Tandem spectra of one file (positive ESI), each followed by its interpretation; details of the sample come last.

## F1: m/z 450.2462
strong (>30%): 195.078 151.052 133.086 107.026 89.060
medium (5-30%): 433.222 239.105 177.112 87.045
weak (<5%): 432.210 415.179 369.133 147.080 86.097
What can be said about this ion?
Likely OCCOCCOCCOCCOCCOCCOCCOCCOCCCl (C18H37ClO9, [M+NH4]+). Likely class: Organooxygen compounds. Estimated probability 0.76. Observed at 310 s.
Annotated peaks: 433.222: C18H38ClO9+ (NH3 lost); 239.105: C10H20ClO4+ (piece *CCOCCOCCOCCOCCCl); 195.078: C8H16ClO3+ (piece *CCOCCOCCOCCCl); 177.112: C8H17O4+ (piece *CCOCCOCCOCCO); 151.052: C6H12ClO2+ (piece *CCOCCOCCCl); 107.026: C4H8ClO+ (piece *CCOCCCl); 89.060: C4H9O2+ (piece *CCOCCO); 87.045: C4H7O2+
Structure candidates for C18H37ClO9 [M+NH4]+, most likely first: OCCOCCOCCOCCOCCOCCOCCOCCOCCCl: 76%; not listed: 24%

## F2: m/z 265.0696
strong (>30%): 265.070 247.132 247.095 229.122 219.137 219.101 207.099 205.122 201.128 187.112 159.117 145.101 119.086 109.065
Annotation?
Best ion formula, uncertain: C12H10N4NaO2+. This ion alone may not settle the call. Observed at 311 s.

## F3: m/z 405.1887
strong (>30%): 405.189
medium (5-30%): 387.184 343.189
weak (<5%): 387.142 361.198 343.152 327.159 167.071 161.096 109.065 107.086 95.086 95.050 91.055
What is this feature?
Low-mass fragments fit 109.065 C7H9O+, 107.086 C8H11+, 95.086 C7H11+, 95.050 C6H7O+, 91.055 C7H7+. Possible markers: 91.055 (benzyl or tropylium). Observed at 312 s.

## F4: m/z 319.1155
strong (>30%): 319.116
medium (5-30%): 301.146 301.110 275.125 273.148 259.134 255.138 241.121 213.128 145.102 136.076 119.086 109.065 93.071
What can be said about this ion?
Low-mass fragments fit 136.076 C8H10NO+, 119.086 C9H11+, 109.065 C7H9O+. Possible markers: 136.076 (tyrosine immonium). Observed at 315 s.

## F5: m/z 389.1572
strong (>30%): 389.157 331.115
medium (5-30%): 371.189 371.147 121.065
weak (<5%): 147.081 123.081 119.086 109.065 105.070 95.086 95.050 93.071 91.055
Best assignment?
Best ion formula, uncertain: C19H26NaO7+. Estimated probability 0.81. Observed at 326 s.
Annotated peaks: 389.157: precursor; 371.147: C19H24NaO6+ (H2O lost); 331.115: C16H20NaO6+ (C3H6O lost); 147.081: C10H11O+; 123.081: C8H11O+; 121.065: C8H9O+; 119.086: C9H11+; 109.065: C7H9O+; 105.070: C8H9+; 95.086: C7H11+; 95.050: C6H7O+; 93.071: C7H9+; 91.055: C7H7+

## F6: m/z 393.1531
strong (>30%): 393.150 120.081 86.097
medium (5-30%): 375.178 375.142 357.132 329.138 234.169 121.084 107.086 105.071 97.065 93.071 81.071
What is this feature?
Precursor loses 2 H2O to 357.132, CH2O2 + H2O to 329.138. Low-mass fragments fit 120.081 C8H10N+, 107.086 C8H11+, 97.065 C6H9O+, 93.071 C7H9+, 86.097 C5H12N+, 81.071 C6H9+. Possible markers: 120.081 (phenylalanine immonium), 86.097 (leucine or isoleucine immonium). Observed at 335 s.

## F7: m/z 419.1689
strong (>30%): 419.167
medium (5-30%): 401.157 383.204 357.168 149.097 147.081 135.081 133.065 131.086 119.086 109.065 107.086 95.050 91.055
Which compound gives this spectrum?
Low-mass fragments fit 119.086 C9H11+, 109.065 C7H9O+, 107.086 C8H11+, 95.050 C6H7O+, 91.055 C7H7+. Possible markers: 91.055 (benzyl or tropylium). Observed at 340 s.

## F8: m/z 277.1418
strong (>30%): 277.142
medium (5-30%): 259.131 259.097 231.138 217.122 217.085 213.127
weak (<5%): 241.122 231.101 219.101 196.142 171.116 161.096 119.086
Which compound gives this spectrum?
Precursor loses H2O to 259.131, CH2O2 to 231.138, C2H4O2 to 217.122, CH2O2 + H2O to 213.127. Low-mass fragments fit 119.086 C9H11+. Observed at 347 s.

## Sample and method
Source given for the study: environmental samples
Acquired on: Q Exactive
Preparation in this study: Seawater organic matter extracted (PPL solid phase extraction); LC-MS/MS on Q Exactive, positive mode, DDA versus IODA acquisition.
Method: IODA acquisition, positive mode
Material: seawater dissolved organic matter
Dataset: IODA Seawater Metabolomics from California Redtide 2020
